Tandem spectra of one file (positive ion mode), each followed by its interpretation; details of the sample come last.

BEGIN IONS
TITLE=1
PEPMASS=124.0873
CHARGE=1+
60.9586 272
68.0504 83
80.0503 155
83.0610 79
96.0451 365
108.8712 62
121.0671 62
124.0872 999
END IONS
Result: Ion formula C6H10N3+; adduct and structure open. This scan alone may not settle the call. RT 3.8 min. Collision energy 60.

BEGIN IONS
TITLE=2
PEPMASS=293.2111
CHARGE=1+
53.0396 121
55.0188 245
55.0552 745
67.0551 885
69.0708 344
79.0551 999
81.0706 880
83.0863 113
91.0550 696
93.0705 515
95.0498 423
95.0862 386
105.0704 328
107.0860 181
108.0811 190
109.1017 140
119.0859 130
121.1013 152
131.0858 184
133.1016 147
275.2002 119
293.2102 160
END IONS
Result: C18H29O3+; most likely C18H28O3 as [M+H]+. No structure assigned. Estimated probability 0.70. RT 4.0 min. Collision energy 60.
Fragment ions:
- 293.2102 C18H29O3+ precursor
- 133.1016 C10H13+
- 131.0858 C10H11+
- 121.1013 C9H13+
- 119.0859 C9H11+
- 109.1017 C8H13+
- 107.0860 C8H11+
- 105.0704 C8H9+
- 95.0862 C7H11+
- 95.0498 C6H7O+
- 93.0705 C7H9+
- 91.0550 C7H7+
- 83.0863 C6H11+
- 81.0706 C6H9+
- 79.0551 C6H7+
- 69.0708 C5H9+
- 67.0551 C5H7+
- 55.0552 C4H7+
- 55.0188 C3H3O+
- 53.0396 C4H5+

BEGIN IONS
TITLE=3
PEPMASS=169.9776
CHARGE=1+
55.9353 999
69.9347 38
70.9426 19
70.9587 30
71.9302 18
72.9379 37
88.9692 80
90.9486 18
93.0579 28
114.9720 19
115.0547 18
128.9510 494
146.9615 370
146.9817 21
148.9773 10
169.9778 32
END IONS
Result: Reads as inorganic or metal-containing ion. Estimated probability 0.80. RT 3.8 min. Collision energy 60.

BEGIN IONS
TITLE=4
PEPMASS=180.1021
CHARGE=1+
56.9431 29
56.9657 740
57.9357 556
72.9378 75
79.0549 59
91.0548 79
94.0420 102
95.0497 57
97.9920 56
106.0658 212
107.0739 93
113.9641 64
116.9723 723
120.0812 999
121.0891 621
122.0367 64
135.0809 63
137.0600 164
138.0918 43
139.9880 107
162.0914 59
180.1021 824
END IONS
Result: Ion formula C10H14NO2+; adduct and structure open. RT 3.9 min. Collision energy 60.

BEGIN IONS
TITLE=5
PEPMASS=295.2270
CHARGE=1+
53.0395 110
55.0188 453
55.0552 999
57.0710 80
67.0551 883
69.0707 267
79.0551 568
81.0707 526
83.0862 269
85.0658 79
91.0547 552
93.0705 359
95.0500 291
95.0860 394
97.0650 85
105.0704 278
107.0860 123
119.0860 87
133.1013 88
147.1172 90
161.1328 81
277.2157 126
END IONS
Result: C18H31O3+; most likely C18H30O3 as [M+H]+. No structure assigned. Estimated probability 0.73. RT 4.2 min. Collision energy 60.
Fragment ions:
- 161.1328 C12H17+
- 147.1172 C11H15+
- 133.1013 C10H13+
- 119.0860 C9H11+
- 107.0860 C8H11+
- 105.0704 C8H9+
- 97.0650 C6H9O+
- 95.0860 C7H11+
- 95.0500 C6H7O+
- 93.0705 C7H9+
- 91.0547 C7H7+
- 85.0658 C5H9O+
- 83.0862 C6H11+
- 81.0707 C6H9+
- 79.0551 C6H7+
- 69.0707 C5H9+
- 67.0551 C5H7+
- 57.0710 C4H9+
- 55.0552 C4H7+
- 55.0188 C3H3O+
- 53.0395 C4H5+

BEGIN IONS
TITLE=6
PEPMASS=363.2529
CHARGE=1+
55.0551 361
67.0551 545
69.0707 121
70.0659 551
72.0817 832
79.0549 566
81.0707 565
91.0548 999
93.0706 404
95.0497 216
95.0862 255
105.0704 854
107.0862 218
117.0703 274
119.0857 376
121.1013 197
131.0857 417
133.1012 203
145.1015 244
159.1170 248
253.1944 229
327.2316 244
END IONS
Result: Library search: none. No formula scored well. Small ions: 145.1015 C11H13+, 121.1013 C9H13+, 119.0857 C9H11+, 117.0703 C9H9+, 107.0862 C8H11+, 105.0704 C8H9+, 95.0862 C7H11+, 95.0497 C6H7O+, 93.0706 C7H9+, 91.0548 C7H7+, 81.0707 C6H9+, 79.0549 C6H7+, 72.0817 C4H10N+, 70.0659 C4H8N+, 69.0707 C5H9+, 67.0551 C5H7+. The spectrum may be mixed. RT 4.0 min. Collision energy 60.

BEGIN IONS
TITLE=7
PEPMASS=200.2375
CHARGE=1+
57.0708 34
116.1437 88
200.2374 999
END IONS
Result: Ion formula C13H30N+; adduct and structure open. Class: Organonitrogen compounds. This scan alone may not settle the call. Estimated probability 0.97. RT 3.9 min. Collision energy 60.
Fragment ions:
- 200.2374 C13H30N+ precursor
- 116.1437 C7H18N+
- 57.0708 C4H9+

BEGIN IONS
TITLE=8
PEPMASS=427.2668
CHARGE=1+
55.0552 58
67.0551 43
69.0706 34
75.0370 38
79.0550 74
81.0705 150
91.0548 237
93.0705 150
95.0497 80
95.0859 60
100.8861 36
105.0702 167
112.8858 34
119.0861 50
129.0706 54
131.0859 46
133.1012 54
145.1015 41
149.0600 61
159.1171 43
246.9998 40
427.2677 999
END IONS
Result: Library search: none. Tentative formulas, best first: C27H39O2S+, score 0.64; C21H40NaO7+, score 0.20. Assuming C27H39O2S+: fragments: 159.1171 C12H15+, 149.0600 C9H9O2+, 145.1015 C11H13+, 133.1012 C10H13+, 131.0859 C10H11+, 129.0706 C10H9+, 119.0861 C9H11+, 105.0702 C8H9+, 95.0859 C7H11+, 95.0497 C6H7O+, 93.0705 C7H9+, 91.0548 C7H7+, 81.0705 C6H9+, 79.0550 C6H7+, 69.0706 C5H9+, 67.0551 C5H7+, 55.0552 C4H7+. RT 3.9 min. Collision energy 60.

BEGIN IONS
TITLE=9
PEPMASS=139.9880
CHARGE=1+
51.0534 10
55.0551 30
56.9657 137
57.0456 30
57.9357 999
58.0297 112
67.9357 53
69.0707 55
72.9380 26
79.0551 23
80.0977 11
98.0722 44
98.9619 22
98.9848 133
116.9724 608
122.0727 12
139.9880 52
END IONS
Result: Reads as inorganic or metal-containing ion. Estimated probability 0.80. RT 3.9 min. Collision energy 60.

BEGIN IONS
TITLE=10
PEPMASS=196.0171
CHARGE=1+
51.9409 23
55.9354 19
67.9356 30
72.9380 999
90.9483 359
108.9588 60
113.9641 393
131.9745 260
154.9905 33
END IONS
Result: Reads as inorganic or metal-containing ion. Estimated probability 0.80. RT 4.2 min. Collision energy 60.

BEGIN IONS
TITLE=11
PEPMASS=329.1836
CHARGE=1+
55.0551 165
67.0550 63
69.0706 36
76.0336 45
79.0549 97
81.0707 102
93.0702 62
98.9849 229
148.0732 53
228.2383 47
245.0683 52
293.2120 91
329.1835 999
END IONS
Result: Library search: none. No formula scored well. Small ions: 93.0702 C7H9+, 81.0707 C6H9+, 79.0549 C6H7+, 69.0706 C5H9+, 67.0550 C5H7+. RT 4.0 min. Collision energy 60.

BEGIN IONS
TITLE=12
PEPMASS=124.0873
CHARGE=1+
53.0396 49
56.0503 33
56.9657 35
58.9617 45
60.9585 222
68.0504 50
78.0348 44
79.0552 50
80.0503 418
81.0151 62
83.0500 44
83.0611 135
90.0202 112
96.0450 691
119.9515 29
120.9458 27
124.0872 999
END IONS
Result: Ion formula C6H10N3+; adduct and structure open. This scan alone may not settle the call. RT 4.1 min. Collision energy 60.

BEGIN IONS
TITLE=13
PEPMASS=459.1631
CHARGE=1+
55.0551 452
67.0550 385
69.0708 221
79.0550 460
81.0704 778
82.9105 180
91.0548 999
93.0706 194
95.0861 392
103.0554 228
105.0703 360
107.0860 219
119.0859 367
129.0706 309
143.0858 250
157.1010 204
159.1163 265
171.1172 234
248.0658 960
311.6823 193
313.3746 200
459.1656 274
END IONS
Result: Best ion formula, uncertain: C22H28NaO9+. Estimated probability 0.66. RT 3.8 min. Collision energy 60.
Fragment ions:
- 459.1656 C22H28NaO9+ precursor
- 248.0658 C11H13NaO5+•
- 171.1172 C13H15+
- 143.0858 C11H11+
- 129.0706 C10H9+
- 119.0859 C9H11+
- 107.0860 C8H11+
- 105.0703 C8H9+
- 103.0554 C8H7+
- 95.0861 C7H11+
- 93.0706 C7H9+
- 91.0548 C7H7+
- 81.0704 C6H9+
- 79.0550 C6H7+
- 69.0708 C5H9+
- 67.0550 C5H7+
- 55.0551 C4H7+

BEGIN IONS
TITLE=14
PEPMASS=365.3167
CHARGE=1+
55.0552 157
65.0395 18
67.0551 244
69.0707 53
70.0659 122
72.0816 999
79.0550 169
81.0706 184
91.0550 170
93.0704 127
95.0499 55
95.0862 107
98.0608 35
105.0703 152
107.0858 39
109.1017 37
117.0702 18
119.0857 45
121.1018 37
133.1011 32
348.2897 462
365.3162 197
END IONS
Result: A weak lead: FA 18:3;O amide of putrescine, C22H40N2O2, [M+H]+. Estimated probability 0.81. RT 3.8 min. Collision energy 60.
Fragment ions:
- 365.3162 C22H41N2O2+ precursor
- 119.0857 C9H11+
- 105.0703 C8H9+
- 95.0862 C7H11+
- 95.0499 C6H7O+
- 93.0704 C7H9+
- 91.0550 C7H7+
- 81.0706 C6H9+
- 79.0550 C6H7+
- 72.0816 C4H10N+
- 70.0659 C4H8N+
- 69.0707 C5H9+
- 67.0551 C5H7+
- 55.0552 C4H7+

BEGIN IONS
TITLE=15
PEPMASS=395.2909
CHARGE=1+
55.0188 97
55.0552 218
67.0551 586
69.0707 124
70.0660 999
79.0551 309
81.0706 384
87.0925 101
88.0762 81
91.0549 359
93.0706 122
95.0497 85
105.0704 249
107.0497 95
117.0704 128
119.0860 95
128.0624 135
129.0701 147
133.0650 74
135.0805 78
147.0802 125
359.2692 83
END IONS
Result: Best ion formula, uncertain: C22H39N2O4+. Estimated probability 0.69. RT 3.8 min. Collision energy 60.
Fragment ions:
- 147.0802 C10H11O+
- 135.0805 C9H11O+
- 133.0650 C9H9O+
- 129.0701 C10H9+
- 128.0624 C10H8+•
- 119.0860 C9H11+
- 117.0704 C9H9+
- 107.0497 C7H7O+
- 105.0704 C8H9+
- 95.0497 C6H7O+
- 93.0706 C7H9+
- 91.0549 C7H7+
- 88.0762 C4H10NO+
- 87.0925 C4H11N2+
- 81.0706 C6H9+
- 79.0551 C6H7+
- 70.0660 C4H8N+
- 69.0707 C5H9+
- 67.0551 C5H7+
- 55.0552 C4H7+
- 55.0188 C3H3O+

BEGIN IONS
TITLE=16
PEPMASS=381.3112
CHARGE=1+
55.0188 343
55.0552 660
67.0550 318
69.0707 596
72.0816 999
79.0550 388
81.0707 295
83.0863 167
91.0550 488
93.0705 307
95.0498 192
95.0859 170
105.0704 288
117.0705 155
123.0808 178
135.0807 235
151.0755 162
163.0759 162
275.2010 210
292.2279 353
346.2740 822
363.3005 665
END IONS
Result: Best ion formula, uncertain: C22H41N2O3+. Estimated probability 0.88. RT 4.0 min. Collision energy 60.
Fragment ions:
- 292.2279 C18H30NO2+
- 163.0759 C10H11O2+
- 151.0755 C9H11O2+
- 135.0807 C9H11O+
- 123.0808 C8H11O+
- 117.0705 C9H9+
- 105.0704 C8H9+
- 95.0859 C7H11+
- 95.0498 C6H7O+
- 93.0705 C7H9+
- 91.0550 C7H7+
- 83.0863 C6H11+
- 81.0707 C6H9+
- 79.0550 C6H7+
- 72.0816 C4H10N+
- 69.0707 C5H9+
- 67.0550 C5H7+
- 55.0552 C4H7+
- 55.0188 C3H3O+

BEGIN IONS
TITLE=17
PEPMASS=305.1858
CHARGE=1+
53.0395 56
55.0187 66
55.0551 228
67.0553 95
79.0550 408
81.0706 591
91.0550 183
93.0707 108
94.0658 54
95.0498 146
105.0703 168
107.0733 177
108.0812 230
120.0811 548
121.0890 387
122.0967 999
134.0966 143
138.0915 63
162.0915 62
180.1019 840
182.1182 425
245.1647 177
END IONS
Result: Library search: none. No formula scored well. Losses from the precursor: C2H4O2 to 245.1647. Small ions: 134.0966 C9H12N+, 122.0967 C8H12N+, 120.0811 C8H10N+, 108.0812 C7H10N+, 105.0703 C8H9+, 95.0498 C6H7O+, 94.0658 C6H8N+, 93.0707 C7H9+, 91.0550 C7H7+, 81.0706 C6H9+, 79.0550 C6H7+. RT 3.9 min. Collision energy 60.

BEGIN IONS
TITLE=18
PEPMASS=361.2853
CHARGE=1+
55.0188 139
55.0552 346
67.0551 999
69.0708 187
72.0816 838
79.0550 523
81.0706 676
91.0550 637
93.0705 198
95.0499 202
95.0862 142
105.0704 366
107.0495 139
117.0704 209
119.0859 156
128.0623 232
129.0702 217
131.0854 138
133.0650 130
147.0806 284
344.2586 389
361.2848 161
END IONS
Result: C22H37N2O2+; most likely C22H36N2O2 as [M+H]+. No structure assigned. Estimated probability 0.81. RT 3.8 min. Collision energy 60.
Fragment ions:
- 361.2848 C22H37N2O2+ precursor
- 147.0806 C10H11O+
- 133.0650 C9H9O+
- 131.0854 C10H11+
- 129.0702 C10H9+
- 128.0623 C10H8+•
- 119.0859 C9H11+
- 117.0704 C9H9+
- 107.0495 C7H7O+
- 105.0704 C8H9+
- 95.0862 C7H11+
- 95.0499 C6H7O+
- 93.0705 C7H9+
- 91.0550 C7H7+
- 81.0706 C6H9+
- 79.0550 C6H7+
- 72.0816 C4H10N+
- 69.0708 C5H9+
- 67.0551 C5H7+
- 55.0552 C4H7+
- 55.0188 C3H3O+

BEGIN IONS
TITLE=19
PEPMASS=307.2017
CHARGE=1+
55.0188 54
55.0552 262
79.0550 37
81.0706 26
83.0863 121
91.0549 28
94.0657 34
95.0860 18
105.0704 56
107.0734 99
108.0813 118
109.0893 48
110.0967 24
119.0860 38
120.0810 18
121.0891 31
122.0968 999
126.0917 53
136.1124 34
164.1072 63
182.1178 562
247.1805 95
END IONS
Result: Best ion formula, uncertain: C17H27N2O3+. Estimated probability 0.51. RT 4.0 min. Collision energy 60.
Fragment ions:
- 182.1178 C10H16NO2+
- 164.1072 C10H14NO+
- 126.0917 C7H12NO+
- 122.0968 C8H12N+
- 108.0813 C7H10N+
- 105.0704 C8H9+
- 83.0863 C6H11+
- 55.0552 C4H7+
- 55.0188 C3H3O+

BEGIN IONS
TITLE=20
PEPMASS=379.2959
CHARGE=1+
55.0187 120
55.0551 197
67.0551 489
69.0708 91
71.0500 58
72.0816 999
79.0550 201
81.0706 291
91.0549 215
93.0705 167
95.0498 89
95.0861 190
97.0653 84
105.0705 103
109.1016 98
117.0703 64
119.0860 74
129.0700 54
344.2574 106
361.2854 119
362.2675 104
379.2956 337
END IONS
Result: Best ion formula, uncertain: C22H39N2O3+. This scan alone may not settle the call. Estimated probability 0.76. RT 3.8 min. Collision energy 60.
Fragment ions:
- 379.2956 C22H39N2O3+ precursor
- 129.0700 C10H9+
- 119.0860 C9H11+
- 117.0703 C9H9+
- 109.1016 C8H13+
- 105.0705 C8H9+
- 97.0653 C6H9O+
- 95.0861 C7H11+
- 95.0498 C6H7O+
- 93.0705 C7H9+
- 91.0549 C7H7+
- 81.0706 C6H9+
- 79.0550 C6H7+
- 72.0816 C4H10N+
- 71.0500 C4H7O+
- 69.0708 C5H9+
- 67.0551 C5H7+
- 55.0551 C4H7+
- 55.0187 C3H3O+

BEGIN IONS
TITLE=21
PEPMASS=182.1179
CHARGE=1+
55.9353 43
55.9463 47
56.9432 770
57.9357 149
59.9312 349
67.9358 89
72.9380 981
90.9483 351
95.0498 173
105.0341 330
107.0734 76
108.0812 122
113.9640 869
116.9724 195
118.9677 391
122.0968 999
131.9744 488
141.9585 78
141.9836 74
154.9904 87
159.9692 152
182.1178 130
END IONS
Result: Best ion formula, uncertain: C10H16NO2+. Much of the strong signal is not assigned to this ion. RT 4.0 min. Collision energy 60.

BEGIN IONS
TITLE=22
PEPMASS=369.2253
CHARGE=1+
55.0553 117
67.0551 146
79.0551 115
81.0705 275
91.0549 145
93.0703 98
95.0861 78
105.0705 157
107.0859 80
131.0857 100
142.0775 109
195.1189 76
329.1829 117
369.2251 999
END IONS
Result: C18H34NaO6+; most likely C18H34O6 as [M+Na]+. No structure assigned. Another ion of the same compound would help confirm this. Estimated probability 0.71. RT 4.0 min. Collision energy 60.
Fragment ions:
- 369.2251 C18H34NaO6+ precursor
- 142.0775 C11H10+•
- 131.0857 C10H11+
- 107.0859 C8H11+
- 105.0705 C8H9+
- 95.0861 C7H11+
- 93.0703 C7H9+
- 91.0549 C7H7+
- 81.0705 C6H9+
- 79.0551 C6H7+
- 67.0551 C5H7+
- 55.0553 C4H7+

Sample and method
Organism: Rattus norvegicus
MS platform: Thermo Q Exactive Orbitrap
Preparation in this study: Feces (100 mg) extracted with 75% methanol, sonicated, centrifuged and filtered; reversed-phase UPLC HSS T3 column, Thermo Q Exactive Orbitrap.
Sample: time: 2 weeks; treatment: normal saline (CCl4 model control); material: feces; health: CCl4-induced liver fibrosis
Project: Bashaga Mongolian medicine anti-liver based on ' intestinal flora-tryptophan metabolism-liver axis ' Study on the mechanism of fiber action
